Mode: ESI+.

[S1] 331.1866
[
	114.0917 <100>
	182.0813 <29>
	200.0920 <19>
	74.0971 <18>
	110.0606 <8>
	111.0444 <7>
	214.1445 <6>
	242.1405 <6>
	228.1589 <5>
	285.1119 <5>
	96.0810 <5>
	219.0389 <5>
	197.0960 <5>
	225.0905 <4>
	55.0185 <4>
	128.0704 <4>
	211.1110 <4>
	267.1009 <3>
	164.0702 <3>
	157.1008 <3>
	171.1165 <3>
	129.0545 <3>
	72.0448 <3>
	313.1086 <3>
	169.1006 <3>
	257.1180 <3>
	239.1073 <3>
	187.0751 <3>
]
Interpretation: Ion C15H27N2O6+, likely [M+H]+ of C15H26N2O6; structure open. tR 2.8 min.
Peaks: 214.1445 C11H20NO3+; 200.0920 C9H14NO4+; 197.0960 C14H13O+; 182.0813 C9H12NO3+; 114.0917 C6H12NO+; 111.0444 C6H7O2+; 110.0606 C6H8NO+; 96.0810 C6H10N+; 74.0971 C4H12N+

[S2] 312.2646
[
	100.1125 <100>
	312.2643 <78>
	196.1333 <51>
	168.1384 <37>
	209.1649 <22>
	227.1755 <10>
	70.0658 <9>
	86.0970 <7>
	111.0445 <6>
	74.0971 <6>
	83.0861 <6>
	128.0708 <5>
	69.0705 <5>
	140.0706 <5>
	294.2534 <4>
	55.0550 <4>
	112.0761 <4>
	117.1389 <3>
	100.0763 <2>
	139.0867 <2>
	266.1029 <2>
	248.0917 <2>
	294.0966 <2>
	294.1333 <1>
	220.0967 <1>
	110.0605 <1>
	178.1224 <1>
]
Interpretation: Tentative composition C17H34N3O2+. This spectrum alone may not be enough to confirm it. tR 2.8 min.
Peaks: 312.2643 C17H34N3O2+ (precursor); 227.1755 C12H23N2O2+; 209.1649 C12H21N2O+; 196.1333 C11H18NO2+; 168.1384 C10H18NO+; 140.0706 C7H10NO2+; 128.0708 C6H10NO2+; 111.0445 C6H7O2+; 100.1125 C6H14N+; 86.0970 C5H12N+; 83.0861 C6H11+; 74.0971 C4H12N+; 70.0658 C4H8N+; 69.0705 C5H9+

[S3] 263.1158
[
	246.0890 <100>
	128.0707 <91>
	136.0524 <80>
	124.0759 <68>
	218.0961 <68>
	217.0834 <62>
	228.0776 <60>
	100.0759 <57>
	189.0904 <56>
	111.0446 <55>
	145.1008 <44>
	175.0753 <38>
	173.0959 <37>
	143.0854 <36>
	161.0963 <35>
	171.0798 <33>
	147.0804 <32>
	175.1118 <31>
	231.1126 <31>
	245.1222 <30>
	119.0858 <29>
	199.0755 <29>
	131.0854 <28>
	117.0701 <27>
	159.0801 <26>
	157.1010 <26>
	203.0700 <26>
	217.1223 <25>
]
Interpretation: Mass differences fit NH3 to 246.0890, CH3NO to 218.0961. Low-mass fragments fit 161.0963 C11H13O+, 128.0707 C6H10NO2+, 124.0759 C7H10NO+, 119.0858 C9H11+, 117.0701 C9H9+, 111.0446 C6H7O2+, 100.0759 C5H10NO+. Candidate ion formulas, none certain: C10H20N2O4P+ (29% of fragment height). tR 2.8 min.

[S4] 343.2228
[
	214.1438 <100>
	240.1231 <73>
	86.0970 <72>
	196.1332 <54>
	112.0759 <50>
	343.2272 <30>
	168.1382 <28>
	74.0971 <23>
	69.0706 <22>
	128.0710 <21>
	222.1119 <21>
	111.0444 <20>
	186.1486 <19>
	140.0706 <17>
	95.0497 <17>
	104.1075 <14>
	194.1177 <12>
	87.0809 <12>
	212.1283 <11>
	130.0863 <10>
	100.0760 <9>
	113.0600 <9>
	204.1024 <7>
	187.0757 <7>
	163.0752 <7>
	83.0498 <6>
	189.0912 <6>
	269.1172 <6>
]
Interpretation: Ion formula C17H31N2O5+; adduct and structure open. This scan alone may not settle the call. tR 2.9 min.
Peaks: 343.2272 C17H31N2O5+ (precursor); 240.1231 C12H18NO4+; 214.1438 C11H20NO3+; 212.1283 C11H18NO3+; 196.1332 C11H18NO2+; 194.1177 C11H16NO2+; 187.0757 C12H11O2+; 186.1486 C10H20NO2+; 168.1382 C10H18NO+; 163.0752 C10H11O2+; 140.0706 C7H10NO2+; 130.0863 C6H12NO2+; 128.0710 C6H10NO2+; 113.0600 C6H9O2+; 112.0759 C6H10NO+; 111.0444 C6H7O2+; 104.1075 C5H14NO+; 100.0760 C5H10NO+; 95.0497 C6H7O+; 87.0809 C5H11O+; 86.0970 C5H12N+; 83.0498 C5H7O+; 74.0971 C4H12N+; 69.0706 C5H9+

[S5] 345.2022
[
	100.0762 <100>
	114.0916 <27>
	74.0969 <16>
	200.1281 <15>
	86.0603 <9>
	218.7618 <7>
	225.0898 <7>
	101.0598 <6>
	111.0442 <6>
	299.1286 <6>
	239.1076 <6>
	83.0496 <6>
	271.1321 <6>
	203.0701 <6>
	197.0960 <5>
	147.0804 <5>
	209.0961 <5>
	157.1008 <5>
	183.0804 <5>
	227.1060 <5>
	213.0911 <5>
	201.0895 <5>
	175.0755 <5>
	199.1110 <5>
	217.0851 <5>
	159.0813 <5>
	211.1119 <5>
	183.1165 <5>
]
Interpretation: Tentative composition C16H29N2O6+. tR 2.9 min.
Peaks: 213.0911 C14H13O2+; 211.1119 C15H15O+; 200.1281 C10H18NO3+; 197.0960 C14H13O+; 183.1165 C14H15+; 183.0804 C13H11O+; 175.0755 C11H11O2+; 159.0813 C11H11O+; 157.1008 C12H13+; 147.0804 C10H11O+; 114.0916 C6H12NO+; 111.0442 C6H7O2+; 101.0598 C5H9O2+; 100.0762 C5H10NO+; 86.0603 C4H8NO+; 83.0496 C5H7O+; 74.0969 C4H12N+

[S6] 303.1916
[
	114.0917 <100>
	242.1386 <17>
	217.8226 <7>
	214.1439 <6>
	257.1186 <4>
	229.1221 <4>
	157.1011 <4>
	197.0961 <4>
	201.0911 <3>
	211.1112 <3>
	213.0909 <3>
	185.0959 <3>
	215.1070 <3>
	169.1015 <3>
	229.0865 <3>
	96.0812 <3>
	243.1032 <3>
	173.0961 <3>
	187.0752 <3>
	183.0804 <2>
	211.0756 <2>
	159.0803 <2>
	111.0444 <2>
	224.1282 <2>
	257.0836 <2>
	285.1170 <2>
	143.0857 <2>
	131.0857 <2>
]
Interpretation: Tentative composition C14H27N2O5+. tR 2.9 min.
Peaks: 242.1386 C12H20NO4+; 214.1439 C11H20NO3+; 114.0917 C6H12NO+

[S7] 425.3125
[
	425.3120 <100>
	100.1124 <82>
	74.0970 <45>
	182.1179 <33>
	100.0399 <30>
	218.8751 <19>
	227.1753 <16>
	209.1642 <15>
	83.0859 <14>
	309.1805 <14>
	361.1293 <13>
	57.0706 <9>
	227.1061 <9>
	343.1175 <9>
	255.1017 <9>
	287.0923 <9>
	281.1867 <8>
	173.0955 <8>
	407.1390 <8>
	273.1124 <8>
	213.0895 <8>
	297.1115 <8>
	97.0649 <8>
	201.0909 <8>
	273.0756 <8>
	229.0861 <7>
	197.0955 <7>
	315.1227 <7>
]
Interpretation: Tentative composition C22H41N4O4+. tR 3.0 min.
Peaks: 425.3120 C22H41N4O4+ (precursor); 281.1867 C15H25N2O3+; 229.0861 C14H13O3+; 227.1753 C12H23N2O2+; 227.1061 C13H13N3O+•; 201.0909 C13H13O2+; 182.1179 C10H16NO2+; 100.1124 C6H14N+; 100.0399 C4H6NO2+; 97.0649 C6H9O+; 83.0859 C6H11+; 74.0970 C4H12N+; 57.0706 C4H9+

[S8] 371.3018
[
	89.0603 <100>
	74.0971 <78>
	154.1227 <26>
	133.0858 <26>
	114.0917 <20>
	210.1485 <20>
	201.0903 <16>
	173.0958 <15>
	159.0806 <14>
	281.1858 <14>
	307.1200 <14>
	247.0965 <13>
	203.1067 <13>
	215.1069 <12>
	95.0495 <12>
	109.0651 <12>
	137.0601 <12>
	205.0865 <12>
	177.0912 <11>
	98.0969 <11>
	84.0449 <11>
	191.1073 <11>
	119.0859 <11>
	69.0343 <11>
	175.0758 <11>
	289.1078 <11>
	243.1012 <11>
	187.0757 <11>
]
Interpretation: Low-mass fragments fit 159.0806 C11H11O+, 154.1227 C9H16NO+, 137.0601 C8H9O2+, 119.0859 C9H11+, 114.0917 C6H12NO+, 109.0651 C7H9O+, 98.0969 C6H12N+, 95.0495 C6H7O+, 89.0603 C4H9O2+, 84.0449 C4H6NO+, 74.0971 C4H12N+. Often a marker: 89.0603 (polyethylene glycol unit); isomers are possible. tR 3.1 min.

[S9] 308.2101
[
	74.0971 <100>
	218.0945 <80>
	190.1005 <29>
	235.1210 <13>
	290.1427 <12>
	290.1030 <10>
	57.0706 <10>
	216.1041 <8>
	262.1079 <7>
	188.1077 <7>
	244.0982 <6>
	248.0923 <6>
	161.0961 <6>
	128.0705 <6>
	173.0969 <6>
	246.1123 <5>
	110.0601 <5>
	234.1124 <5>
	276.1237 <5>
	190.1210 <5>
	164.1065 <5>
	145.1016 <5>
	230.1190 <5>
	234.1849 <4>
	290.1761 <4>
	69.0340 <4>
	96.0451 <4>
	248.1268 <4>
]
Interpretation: Low-mass fragments fit 74.0971 C4H12N+. tR 3.1 min.

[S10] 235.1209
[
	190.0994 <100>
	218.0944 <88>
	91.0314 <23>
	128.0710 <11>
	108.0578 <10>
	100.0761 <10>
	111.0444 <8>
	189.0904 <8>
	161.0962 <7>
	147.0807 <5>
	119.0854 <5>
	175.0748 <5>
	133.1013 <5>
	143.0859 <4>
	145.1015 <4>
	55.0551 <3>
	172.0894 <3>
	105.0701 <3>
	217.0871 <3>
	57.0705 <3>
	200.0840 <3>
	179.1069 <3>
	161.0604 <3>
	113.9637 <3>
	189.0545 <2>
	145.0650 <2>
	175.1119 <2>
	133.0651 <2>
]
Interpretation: Tentative composition C10H20ClN2O2+. This ion alone may not settle the call. tR 3.1 min.
Peaks: 218.0944 C10H17ClNO2+; 190.0994 C9H17ClNO+; 133.1013 C10H13+; 128.0710 C6H10NO2+; 119.0854 C9H11+; 111.0444 C6H7O2+; 108.0578 C4H11ClN+; 100.0761 C5H10NO+; 91.0314 C4H8Cl+

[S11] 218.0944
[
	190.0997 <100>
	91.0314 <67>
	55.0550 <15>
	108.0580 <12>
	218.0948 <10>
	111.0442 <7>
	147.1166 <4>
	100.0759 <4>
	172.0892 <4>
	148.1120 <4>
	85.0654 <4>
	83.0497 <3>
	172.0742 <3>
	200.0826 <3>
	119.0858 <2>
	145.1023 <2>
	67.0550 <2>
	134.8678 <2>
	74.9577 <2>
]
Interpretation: Ion C10H17ClNO2+, likely [M+H]+ of C10H16ClNO2; structure open. tR 3.1 min.
Peaks: 218.0948 C10H17ClNO2+ (precursor); 190.0997 C9H17ClNO+; 172.0892 C9H15ClN+; 111.0442 C6H7O2+; 108.0580 C4H11ClN+; 100.0759 C5H10NO+; 91.0314 C4H8Cl+; 55.0550 C4H7+

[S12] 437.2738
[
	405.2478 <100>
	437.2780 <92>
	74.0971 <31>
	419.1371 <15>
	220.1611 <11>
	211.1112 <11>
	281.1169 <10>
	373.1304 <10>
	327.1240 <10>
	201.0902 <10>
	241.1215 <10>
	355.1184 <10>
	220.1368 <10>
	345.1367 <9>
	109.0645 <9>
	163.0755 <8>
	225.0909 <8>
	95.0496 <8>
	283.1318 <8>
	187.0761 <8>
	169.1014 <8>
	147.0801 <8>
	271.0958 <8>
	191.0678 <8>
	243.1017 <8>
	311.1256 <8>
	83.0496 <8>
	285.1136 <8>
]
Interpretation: Mass differences fit CH4O to 405.2478. Low-mass fragments fit 169.1014 C13H13+, 95.0496 C6H7O+, 83.0496 C5H7O+, 74.0971 C4H12N+. tR 3.2 min.

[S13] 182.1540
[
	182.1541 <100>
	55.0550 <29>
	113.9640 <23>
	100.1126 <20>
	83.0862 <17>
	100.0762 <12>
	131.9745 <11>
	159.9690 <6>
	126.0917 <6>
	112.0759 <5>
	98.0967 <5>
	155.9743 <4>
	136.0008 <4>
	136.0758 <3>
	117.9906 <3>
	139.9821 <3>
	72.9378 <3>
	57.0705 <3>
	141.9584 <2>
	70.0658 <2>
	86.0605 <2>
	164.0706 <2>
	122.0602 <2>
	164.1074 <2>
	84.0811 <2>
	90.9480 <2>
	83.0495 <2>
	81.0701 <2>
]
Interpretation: Ion C11H20NO+, likely [M+H]+ of C11H19NO; structure open. tR 3.3 min.
Peaks: 182.1541 C11H20NO+ (precursor); 126.0917 C7H12NO+; 112.0759 C6H10NO+; 100.1126 C6H14N+; 100.0762 C5H10NO+; 98.0967 C6H12N+; 86.0605 C4H8NO+; 84.0811 C5H10N+; 83.0862 C6H11+; 83.0495 C5H7O+; 81.0701 C6H9+; 70.0658 C4H8N+; 57.0705 C4H9+; 55.0550 C4H7+

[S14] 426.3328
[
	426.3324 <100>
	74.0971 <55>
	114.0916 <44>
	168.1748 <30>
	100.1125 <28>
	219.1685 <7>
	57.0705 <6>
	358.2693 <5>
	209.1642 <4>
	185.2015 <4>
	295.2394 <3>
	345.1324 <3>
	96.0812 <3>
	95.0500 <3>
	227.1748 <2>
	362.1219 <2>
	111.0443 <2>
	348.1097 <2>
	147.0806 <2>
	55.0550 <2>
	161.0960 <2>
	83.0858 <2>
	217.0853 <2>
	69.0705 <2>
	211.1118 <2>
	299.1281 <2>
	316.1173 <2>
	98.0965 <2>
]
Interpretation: Candidate ion formulas, none certain: C23H44N3O4+ (67% of fragment height). The first would be C23H43N3O4 as [M+H]+. If C23H44N3O4+: fragment formulas: 295.2394 C17H31N2O2+, 185.2015 C11H25N2+, 168.1748 C11H22N+, 161.0960 C11H13O+, 147.0806 C10H11O+, 114.0916 C6H12NO+, 111.0443 C6H7O2+, 100.1125 C6H14N+, 96.0812 C6H10N+, 95.0500 C6H7O+, 74.0971 C4H12N+, 57.0705 C4H9+, 55.0550 C4H7+. tR 3.4 min.

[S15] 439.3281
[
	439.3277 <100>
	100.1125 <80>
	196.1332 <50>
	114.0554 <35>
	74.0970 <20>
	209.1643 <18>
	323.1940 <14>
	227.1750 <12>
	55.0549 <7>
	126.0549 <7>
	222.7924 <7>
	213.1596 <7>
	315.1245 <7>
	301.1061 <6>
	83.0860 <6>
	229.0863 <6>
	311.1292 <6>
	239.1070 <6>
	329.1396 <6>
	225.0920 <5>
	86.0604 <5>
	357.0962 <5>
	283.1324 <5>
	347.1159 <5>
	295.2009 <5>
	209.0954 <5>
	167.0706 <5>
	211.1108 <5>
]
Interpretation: Ion C23H43N4O4+, likely [M+H]+ of C23H42N4O4; structure open. tR 3.4 min.
Candidates for C23H42N4O4 [M+H]+, with the chance of each: O=C1CCCCC(=O)NCCCCCCNC(=O)CCCC(=O)NCCCCCCN1 (in silico) 17%; other 83%
Peaks: 439.3277 C23H43N4O4+ (precursor); 239.1070 C16H15O2+; 229.0863 C14H13O3+; 225.0920 C15H13O2+; 213.1596 C11H21N2O2+; 196.1332 C11H18NO2+; 167.0706 C9H11O3+; 126.0549 C6H8NO2+; 114.0554 C5H8NO2+; 100.1125 C6H14N+; 86.0604 C4H8NO+; 83.0860 C6H11+; 74.0970 C4H12N+; 55.0549 C4H7+

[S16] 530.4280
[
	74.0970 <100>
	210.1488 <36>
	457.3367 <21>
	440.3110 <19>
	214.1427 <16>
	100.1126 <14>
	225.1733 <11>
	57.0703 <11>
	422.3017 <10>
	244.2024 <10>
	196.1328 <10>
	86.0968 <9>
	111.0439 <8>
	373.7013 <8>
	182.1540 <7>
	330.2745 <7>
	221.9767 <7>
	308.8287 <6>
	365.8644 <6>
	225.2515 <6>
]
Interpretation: Low-mass fragments fit 100.1126 C6H14N+, 86.0968 C5H12N+, 74.0970 C4H12N+, 57.0703 C4H9+. tR 3.5 min.

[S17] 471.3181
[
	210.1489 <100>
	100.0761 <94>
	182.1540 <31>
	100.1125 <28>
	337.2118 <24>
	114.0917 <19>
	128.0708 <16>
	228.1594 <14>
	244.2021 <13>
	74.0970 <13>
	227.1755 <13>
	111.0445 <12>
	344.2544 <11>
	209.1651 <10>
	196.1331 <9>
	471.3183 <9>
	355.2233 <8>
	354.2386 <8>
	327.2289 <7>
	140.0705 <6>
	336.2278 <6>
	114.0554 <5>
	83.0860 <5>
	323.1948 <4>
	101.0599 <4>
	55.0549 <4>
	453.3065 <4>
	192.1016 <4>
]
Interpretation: Ion C23H43N4O6+, likely [M+H]+ of C23H42N4O6; structure open. tR 3.6 min.
Peaks: 471.3183 C23H43N4O6+ (precursor); 355.2233 C18H31N2O5+; 327.2289 C17H31N2O4+; 244.2021 C12H26N3O2+; 228.1594 C12H22NO3+; 227.1755 C12H23N2O2+; 210.1489 C12H20NO2+; 209.1651 C12H21N2O+; 196.1331 C11H18NO2+; 182.1540 C11H20NO+; 140.0705 C7H10NO2+; 128.0708 C6H10NO2+; 114.0917 C6H12NO+; 114.0554 C5H8NO2+; 111.0445 C6H7O2+; 100.1125 C6H14N+; 100.0761 C5H10NO+; 83.0860 C6H11+; 74.0970 C4H12N+

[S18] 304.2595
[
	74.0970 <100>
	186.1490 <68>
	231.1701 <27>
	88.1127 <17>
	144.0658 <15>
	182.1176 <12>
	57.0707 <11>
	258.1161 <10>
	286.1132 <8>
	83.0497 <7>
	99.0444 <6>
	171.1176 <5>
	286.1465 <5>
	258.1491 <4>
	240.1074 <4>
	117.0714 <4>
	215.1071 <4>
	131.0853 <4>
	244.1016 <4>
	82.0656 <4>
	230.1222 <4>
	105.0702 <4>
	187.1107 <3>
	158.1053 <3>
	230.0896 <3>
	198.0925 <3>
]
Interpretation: Low-mass fragments fit 99.0444 C5H7O2+, 88.1127 C5H14N+, 83.0497 C5H7O+, 74.0970 C4H12N+. Candidate ion formulas, none certain: C15H34N3O3+ (49% of fragment height). tR 3.6 min.

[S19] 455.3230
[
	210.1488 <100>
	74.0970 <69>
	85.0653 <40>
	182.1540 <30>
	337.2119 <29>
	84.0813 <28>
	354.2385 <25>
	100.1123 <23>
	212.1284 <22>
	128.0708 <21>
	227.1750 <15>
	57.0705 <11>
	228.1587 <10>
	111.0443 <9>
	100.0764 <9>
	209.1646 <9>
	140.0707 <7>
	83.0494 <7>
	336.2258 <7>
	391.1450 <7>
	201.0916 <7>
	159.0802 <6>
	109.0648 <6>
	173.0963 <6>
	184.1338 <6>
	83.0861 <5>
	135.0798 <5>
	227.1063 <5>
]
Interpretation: Tentative composition C23H43N4O5+. This ion alone may not settle the call. tR 3.6 min.
Peaks: 212.1284 C11H18NO3+; 210.1488 C12H20NO2+; 209.1646 C12H21N2O+; 201.0916 C13H13O2+; 184.1338 C10H18NO2+; 182.1540 C11H20NO+; 173.0963 C12H13O+; 159.0802 C11H11O+; 140.0707 C7H10NO2+; 128.0708 C6H10NO2+; 111.0443 C6H7O2+; 109.0648 C7H9O+; 100.1123 C6H14N+; 100.0764 C5H10NO+; 85.0653 C5H9O+; 84.0813 C5H10N+; 83.0861 C6H11+; 83.0494 C5H7O+; 74.0970 C4H12N+; 57.0705 C4H9+

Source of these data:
Source given for the study: environmental samples
MS platform: Q Exactive
Preparation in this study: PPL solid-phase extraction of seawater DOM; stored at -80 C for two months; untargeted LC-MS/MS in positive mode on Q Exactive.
Method: LC-MS/MS positive mode, Q Exactive
Material: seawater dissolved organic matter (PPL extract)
Setting: shipboard incubation experiment
Project: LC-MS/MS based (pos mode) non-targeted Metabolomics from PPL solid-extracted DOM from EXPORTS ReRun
